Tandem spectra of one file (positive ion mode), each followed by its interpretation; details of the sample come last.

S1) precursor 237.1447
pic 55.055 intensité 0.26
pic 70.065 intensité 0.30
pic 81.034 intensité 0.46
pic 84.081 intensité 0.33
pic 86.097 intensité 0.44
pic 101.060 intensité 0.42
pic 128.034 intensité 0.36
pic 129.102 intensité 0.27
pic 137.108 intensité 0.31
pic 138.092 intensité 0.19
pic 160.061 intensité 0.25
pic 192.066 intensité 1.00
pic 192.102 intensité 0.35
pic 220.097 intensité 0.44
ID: Composition C9H21N2O5+; not identified further. Another ion of the same compound would help confirm this. Retention 30 s.
Peaks: 55.055 C4H7+; 70.065 C4H8N+; 81.034 C5H5O+; 84.081 C5H10N+; 86.097 C5H12N+; 101.060 C5H9O2+; 128.034 C5H6NO3+; 129.102 C6H13N2O+; 137.108 C8H13N2+; 138.092 C8H12NO+; 160.061 C6H10NO4+

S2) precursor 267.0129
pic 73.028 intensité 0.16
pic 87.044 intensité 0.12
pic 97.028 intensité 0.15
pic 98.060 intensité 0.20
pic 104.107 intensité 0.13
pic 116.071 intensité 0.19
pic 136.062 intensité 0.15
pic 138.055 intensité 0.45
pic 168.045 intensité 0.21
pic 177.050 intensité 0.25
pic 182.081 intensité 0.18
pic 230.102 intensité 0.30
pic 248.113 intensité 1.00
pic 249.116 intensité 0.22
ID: No annotation. Retention 15 s.

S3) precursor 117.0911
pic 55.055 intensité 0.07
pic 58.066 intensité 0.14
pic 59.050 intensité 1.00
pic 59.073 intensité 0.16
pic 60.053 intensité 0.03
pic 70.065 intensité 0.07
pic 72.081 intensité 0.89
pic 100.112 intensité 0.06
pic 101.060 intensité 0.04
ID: Composition C6H13O2+; not identified further. Some main peaks are unassigned, so the spectrum may be mixed. Retention 40 s.

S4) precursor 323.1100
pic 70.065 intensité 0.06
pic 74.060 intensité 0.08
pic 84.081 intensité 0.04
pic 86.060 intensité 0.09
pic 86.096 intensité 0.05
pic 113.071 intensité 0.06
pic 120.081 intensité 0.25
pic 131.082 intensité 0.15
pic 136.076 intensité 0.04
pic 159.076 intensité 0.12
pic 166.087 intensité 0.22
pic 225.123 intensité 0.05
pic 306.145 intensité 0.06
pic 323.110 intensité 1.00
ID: Candidate ion formulas, none certain: C12H15N6O5+ (88% of fragment height). Small ions: 166.087 C9H12NO2+, 159.076 C6H11N2O3+, 136.076 C8H10NO+, 131.082 C5H11N2O2+, 120.081 C8H10N+, 113.071 C5H9N2O+, 86.096 C5H12N+, 86.060 C4H8NO+, 84.081 C5H10N+, 74.060 C3H8NO+, 70.065 C4H8N+. Often a marker: 136.076 (tyrosine immonium), 120.081 (phenylalanine immonium), 86.096 (leucine or isoleucine immonium); isomers are possible. Retention 74 s.

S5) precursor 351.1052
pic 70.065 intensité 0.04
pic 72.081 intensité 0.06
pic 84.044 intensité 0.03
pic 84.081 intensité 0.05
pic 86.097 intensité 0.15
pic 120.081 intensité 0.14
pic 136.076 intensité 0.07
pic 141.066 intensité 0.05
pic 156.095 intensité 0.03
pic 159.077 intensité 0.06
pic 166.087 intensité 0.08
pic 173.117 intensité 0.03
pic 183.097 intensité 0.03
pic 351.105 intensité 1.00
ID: Small ions: 173.117 C9H17O3+, 166.087 C9H12NO2+, 159.077 C6H11N2O3+, 141.066 C6H9N2O2+, 136.076 C8H10NO+, 120.081 C8H10N+, 86.097 C5H12N+, 84.081 C5H10N+, 84.044 C4H6NO+, 72.081 C4H10N+, 70.065 C4H8N+. Often a marker: 136.076 (tyrosine immonium), 120.081 (phenylalanine immonium), 86.097 (leucine or isoleucine immonium); isomers are possible. Retention 98 s.

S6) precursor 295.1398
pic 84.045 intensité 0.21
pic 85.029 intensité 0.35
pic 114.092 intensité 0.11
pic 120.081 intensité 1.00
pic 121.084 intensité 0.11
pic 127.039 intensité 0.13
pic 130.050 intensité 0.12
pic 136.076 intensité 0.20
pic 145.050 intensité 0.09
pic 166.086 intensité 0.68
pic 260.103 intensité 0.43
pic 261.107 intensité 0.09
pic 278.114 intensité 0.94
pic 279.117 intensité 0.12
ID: Ion C13H19N4O4+, likely [M+NH4]+ of C13H15N3O4; structure open. This scan alone may not settle the call. Retention 104 s.
Peaks: 84.045 C4H6NO+; 85.029 C4H5O2+; 114.092 C6H12NO+; 120.081 C8H10N+; 127.039 C6H7O3+; 130.050 C5H8NO3+; 136.076 C8H10NO+; 166.086 C9H12NO2+; 260.103 C13H14N3O3+; 278.114 C13H16N3O4+

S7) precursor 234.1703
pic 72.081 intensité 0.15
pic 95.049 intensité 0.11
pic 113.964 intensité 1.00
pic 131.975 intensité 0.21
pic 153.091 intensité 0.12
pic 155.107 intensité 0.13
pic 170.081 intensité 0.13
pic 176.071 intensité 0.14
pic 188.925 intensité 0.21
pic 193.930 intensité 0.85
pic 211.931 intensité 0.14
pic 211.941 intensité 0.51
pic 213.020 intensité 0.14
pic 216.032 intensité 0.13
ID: Best ion formula, uncertain: C11H24NO4+. Another ion of the same compound would help confirm this. Some main peaks are unassigned, so the spectrum may be mixed. Retention 74 s.

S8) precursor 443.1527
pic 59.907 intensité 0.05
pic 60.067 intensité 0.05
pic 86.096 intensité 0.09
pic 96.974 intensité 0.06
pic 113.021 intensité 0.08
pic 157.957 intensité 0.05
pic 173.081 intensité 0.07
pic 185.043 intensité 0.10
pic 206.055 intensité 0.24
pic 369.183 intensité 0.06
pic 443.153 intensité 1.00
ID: Small ions: 173.081 C8H13O4+, 86.096 C5H12N+. Often a marker: 86.096 (leucine or isoleucine immonium); isomers are possible. Retention 107 s.
